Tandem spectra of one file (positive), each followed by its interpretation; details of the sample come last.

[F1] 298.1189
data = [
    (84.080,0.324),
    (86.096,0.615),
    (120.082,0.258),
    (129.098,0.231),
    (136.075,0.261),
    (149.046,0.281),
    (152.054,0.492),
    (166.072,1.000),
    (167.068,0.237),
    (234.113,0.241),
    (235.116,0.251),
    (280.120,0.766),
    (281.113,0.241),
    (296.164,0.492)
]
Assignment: Low-mass fragments fit 86.096 C5H12N+, 84.080 C5H10N+. No confident formula. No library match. Observed at 98 s.

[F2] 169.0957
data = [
    (86.952,0.034),
    (95.048,0.037,"C6H7O+ (loss of C2H6N2O)"),
    (110.059,0.040,"C6H8NO+ (loss of C2H5NO)"),
    (117.052,0.066),
    (121.073,0.034),
    (126.968,0.041),
    (128.020,0.036),
    (133.076,0.306,"C8H9N2+ (loss of 2 H2O)"),
    (139.086,0.066,"C7H11N2O+ (loss of CH2O)"),
    (143.165,0.043),
    (145.991,0.069),
    (151.084,0.222,"C8H11N2O+ (loss of H2O)"),
    (159.087,0.045),
    (169.095,1.000,"C8H13N2O2+ (precursor)")
]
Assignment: Likely formula C8H12N2O2 ([M+H]+, ion C8H13N2O2+). Observed at 99 s.
Ranked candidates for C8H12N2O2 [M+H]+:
2-[5-(2-hydroxyethyl)pyrazin-2-yl]ethanol, OCCc1cnc(CCO)cn1: 0.11
Cc1cnc(CCO)c(CO)n1 (in silico): 0.03
OCc1cnc2n1CCCC2O (in silico): 0.03
other: 0.83

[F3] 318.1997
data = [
    (86.096,0.582,"C5H12N+"),
    (143.118,0.367,"C7H15N2O+"),
    (148.059,0.213,"C5H10NO4+"),
    (171.112,0.413,"C8H15N2O2+"),
    (173.125,0.378,"C8H17N2O2+"),
    (185.164,0.470,"C10H21N2O+"),
    (186.085,0.251,"C7H12N3O3+"),
    (187.069,0.224,"C7H11N2O4+"),
    (200.140,0.330),
    (201.123,0.446,"C9H17N2O3+"),
    (213.156,1.000,"C11H21N2O2+"),
    (228.133,0.222,"C10H18N3O3+ (loss of C4H10O2)"),
    (302.169,0.312,"C13H24N3O5+ (loss of CH4)"),
    (318.199,0.319,"C14H28N3O5+ (precursor)")
]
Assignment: Ion formula probably C14H28N3O5+. This spectrum alone may not be enough to confirm it. Observed at 99 s.

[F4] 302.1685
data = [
    (84.081,0.361,"C5H10N+"),
    (86.096,0.695,"C5H12N+"),
    (127.085,0.269,"C6H11N2O+"),
    (129.100,0.247,"C6H13N2O+"),
    (143.116,0.251,"C7H15N2O+"),
    (175.118,0.345),
    (185.127,0.399,"C9H17N2O2+"),
    (201.121,0.547,"C9H17N2O3+"),
    (215.137,1.000,"C10H19N2O3+ (loss of C3H5NO2)"),
    (229.120,0.260),
    (244.162,0.500,"C11H22N3O3+ (loss of C2H2O2)"),
    (274.184,0.224),
    (300.149,0.251),
    (302.168,0.837,"C13H24N3O5+ (precursor)")
]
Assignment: Likely formula C13H23N3O5 ([M+H]+, ion C13H24N3O5+). Observed at 100 s.

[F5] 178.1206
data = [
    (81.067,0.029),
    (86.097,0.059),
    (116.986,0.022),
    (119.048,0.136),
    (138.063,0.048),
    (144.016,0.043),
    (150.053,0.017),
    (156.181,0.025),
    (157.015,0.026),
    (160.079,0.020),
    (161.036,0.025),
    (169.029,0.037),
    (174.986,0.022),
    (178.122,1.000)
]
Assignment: Ion formula probably C11H16NO+. A better scan would help confirm this. Observed at 100 s.

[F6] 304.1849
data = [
    (84.080,0.312,"C5H10N+"),
    (86.096,0.956,"C5H12N+"),
    (110.070,0.332,"C5H8N3+"),
    (120.064,0.478,"C4H10NO3+"),
    (129.100,0.434,"C6H13N2O+"),
    (132.102,0.395,"C6H14NO2+"),
    (157.130,1.000),
    (185.126,0.708,"C9H17N2O2+"),
    (187.144,0.454,"C9H19N2O2+"),
    (201.124,0.327),
    (215.137,0.588,"C10H19N2O3+ (loss of C3H7NO2)"),
    (286.175,0.344,"C13H24N3O4+ (loss of H2O)"),
    (302.168,0.397),
    (304.183,0.588,"C13H26N3O5+ (precursor)")
]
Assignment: Likely formula C13H25N3O5 ([M+H]+, ion C13H26N3O5+). Observed at 101 s.

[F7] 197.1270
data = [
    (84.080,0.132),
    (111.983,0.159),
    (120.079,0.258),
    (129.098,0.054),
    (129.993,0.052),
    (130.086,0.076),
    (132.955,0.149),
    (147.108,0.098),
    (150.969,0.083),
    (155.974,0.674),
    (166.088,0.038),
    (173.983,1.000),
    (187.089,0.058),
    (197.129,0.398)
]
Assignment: Ion formula probably C10H17N2O2+. A better scan would help confirm this. Much of the strong signal is not assigned to this ion. Observed at 102 s.

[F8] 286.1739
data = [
    (86.096,0.269,"C5H12N+"),
    (101.072,0.146),
    (104.054,0.146),
    (110.069,0.194,"C5H8N3+"),
    (116.069,0.458,"C5H10NO2+"),
    (141.103,0.149),
    (147.111,0.199,"C6H15N2O2+"),
    (169.097,0.350,"C8H13N2O2+"),
    (173.125,0.338,"C8H17N2O2+"),
    (199.146,0.144),
    (215.138,0.496,"C10H19N2O3+ (loss of C3H5NO)"),
    (235.108,0.158),
    (244.165,0.456,"C11H22N3O3+ (loss of C2H2O)"),
    (286.174,1.000,"C13H24N3O4+ (precursor)")
]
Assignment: Likely formula C13H23N3O4 ([M+H]+, ion C13H24N3O4+). A better scan would help confirm this. Observed at 103 s.

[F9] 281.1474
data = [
    (84.046,0.088),
    (84.081,0.106,"C5H10N+"),
    (86.098,0.183,"C5H12N+"),
    (91.054,0.071,"C7H7+"),
    (119.047,0.179,"C8H7O+"),
    (129.100,0.198,"C6H13N2O+"),
    (134.059,0.111,"C8H8NO+"),
    (136.075,0.911,"C8H10NO+"),
    (137.078,0.100),
    (150.076,0.187,"C5H12NO4+"),
    (152.059,0.078),
    (182.084,0.073),
    (235.142,0.116,"C13H19N2O2+ (loss of CH2O2)"),
    (281.148,1.000,"C14H21N2O4+ (precursor)")
]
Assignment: [M+H]+ of C14H20N2O4; a weak lead is Tyrosyl-Valine, CC(C)C(NC(=O)C(N)Cc1ccc(O)cc1)C(=O)O or something close to it. Class: Carboxylic acids and derivatives. Observed at 103 s.
Ranked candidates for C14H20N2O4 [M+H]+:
Tyrosyl-Valine, CC(C)C(NC(=O)C(N)Cc1ccc(O)cc1)C(=O)O: 0.22
other: 0.78

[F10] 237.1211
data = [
    (86.094,0.099,"C5H12N+"),
    (120.080,1.000,"C8H10N+"),
    (121.047,0.048),
    (130.086,0.094,"C6H12NO2+"),
    (141.105,0.051),
    (142.086,0.058,"C7H12NO2+ (loss of C5H5NO)"),
    (147.113,0.063),
    (156.071,0.042),
    (177.000,0.044),
    (190.088,0.086),
    (217.129,0.040),
    (219.125,0.158),
    (221.095,0.050),
    (237.122,0.337,"C12H17N2O3+ (precursor)")
]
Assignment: Ion formula probably C12H17N2O3+. Observed at 103 s.

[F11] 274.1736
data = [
    (84.043,0.289,"C4H6NO+"),
    (84.082,0.153,"C5H10N+"),
    (86.095,0.727,"C5H12N+"),
    (129.102,0.251,"C6H13N2O+"),
    (130.085,0.127,"C6H12NO2+"),
    (134.060,0.133,"C8H8NO+"),
    (143.116,0.118,"C7H15N2O+"),
    (157.131,0.680,"C8H17N2O+"),
    (162.099,0.140),
    (185.127,1.000,"C9H17N2O2+ (loss of C3H7NO2)"),
    (185.168,0.135),
    (186.134,0.120),
    (204.128,0.231),
    (274.173,0.196,"C12H24N3O4+ (precursor)")
]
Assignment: Likely formula C12H23N3O4 ([M+H]+, ion C12H24N3O4+). A better scan would help confirm this. Observed at 103 s.
Ranked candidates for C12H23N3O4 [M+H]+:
Leu-Ala-Ala, CC(C)CC(N)C(=O)NC(C)C(=O)NC(C)C(=O)O: 0.15
Ala-Leu-Ala, CC(C)CC(NC(=O)C(C)N)C(=O)NC(C)C(=O)O: 0.13
Ile-Ala-Ala, CCC(C)C(N)C(=O)NC(C)C(=O)NC(C)C(=O)O: 0.10
Ala-Ile-Ala, CCC(C)C(NC(=O)C(C)N)C(=O)NC(C)C(=O)O: 0.06
Ala-Ala-Leu, CC(C)CC(NC(=O)C(C)NC(=O)C(C)N)C(=O)O: 0.03
other: 0.53

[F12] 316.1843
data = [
    (86.096,0.522,"C5H12N+"),
    (114.065,0.143,"C4H8N3O+"),
    (120.082,0.109),
    (129.102,0.216,"C6H13N2O+"),
    (185.163,0.119,"C10H21N2O+"),
    (186.085,0.316,"C7H12N3O3+"),
    (201.124,0.161,"C9H17N2O3+"),
    (205.074,0.143),
    (213.162,0.113),
    (215.137,0.651,"C10H19N2O3+"),
    (216.135,0.119),
    (228.138,0.113),
    (229.116,0.181,"C10H17N2O4+ (loss of C4H9NO)"),
    (316.185,1.000,"C14H26N3O5+ (precursor)")
]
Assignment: Likely formula C14H25N3O5 ([M+H]+, ion C14H26N3O5+). A better scan would help confirm this. Observed at 104 s.
Ranked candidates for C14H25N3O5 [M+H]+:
Ser-Leu-Pro, CC(C)CC(NC(=O)C(N)CO)C(=O)N1CCCC1C(=O)O: 0.04
Ser-Ile-Pro, CCC(C)C(NC(=O)C(N)CO)C(=O)N1CCCC1C(=O)O: 0.04
Leu-Ser-Pro, CC(C)CC(N)C(=O)NC(CO)C(=O)N1CCCC1C(=O)O: 0.03
other: 0.89

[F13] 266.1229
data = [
    (86.096,0.519,"C5H12N+"),
    (110.074,0.168),
    (127.118,0.116),
    (133.043,0.113),
    (143.119,0.138),
    (147.047,0.109),
    (150.076,1.000,"C6H8N5+"),
    (158.095,0.104),
    (195.080,0.125),
    (201.122,0.145),
    (209.098,0.111),
    (221.098,0.109),
    (235.138,0.136),
    (266.124,0.538,"C11H16N5O3+ (precursor)")
]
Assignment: Ion formula probably C11H16N5O3+. A better scan would help confirm this. Observed at 105 s.

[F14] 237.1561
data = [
    (84.080,0.214,"C5H10N+"),
    (86.097,0.161,"C5H12N+"),
    (87.055,0.204,"C3H7N2O+"),
    (120.079,0.130,"C8H10N+"),
    (129.100,0.344,"C6H13N2O+"),
    (130.086,0.338,"C6H12NO2+"),
    (141.101,0.467,"C7H13N2O+ (loss of C6H8O)"),
    (147.111,0.717,"C6H15N2O2+ (loss of C7H6)"),
    (148.113,0.117),
    (185.129,0.168),
    (200.138,0.260),
    (208.140,0.113),
    (220.130,1.000,"C13H18NO2+ (loss of NH3)"),
    (237.156,0.599,"C13H21N2O2+ (precursor)")
]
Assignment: Ion formula probably C13H21N2O2+. A better scan would help confirm this. Observed at 105 s.

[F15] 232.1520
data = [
    (85.029,0.217,"C4H5O2+"),
    (86.028,0.044),
    (86.099,0.043),
    (110.072,0.051),
    (130.053,0.029),
    (132.078,0.049,"C9H10N+"),
    (132.105,0.032),
    (147.111,0.058),
    (173.078,0.132,"C8H13O4+ (loss of C3H9N)"),
    (181.045,0.031),
    (187.086,0.029),
    (204.136,0.028),
    (215.115,0.032),
    (232.152,1.000,"C11H22NO4+ (precursor)")
]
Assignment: Ion formula probably C11H22NO4+. Observed at 105 s.

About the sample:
Organism: Mus musculus
MS platform: maXis
Extract: ethanol-water (9:1)
Time: 6 months
Strain: C57Bl/6
Treatment: normal chow diet
Genotype: wild type
Antibiotics: none
Method: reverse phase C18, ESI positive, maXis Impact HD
Material: feces
Title: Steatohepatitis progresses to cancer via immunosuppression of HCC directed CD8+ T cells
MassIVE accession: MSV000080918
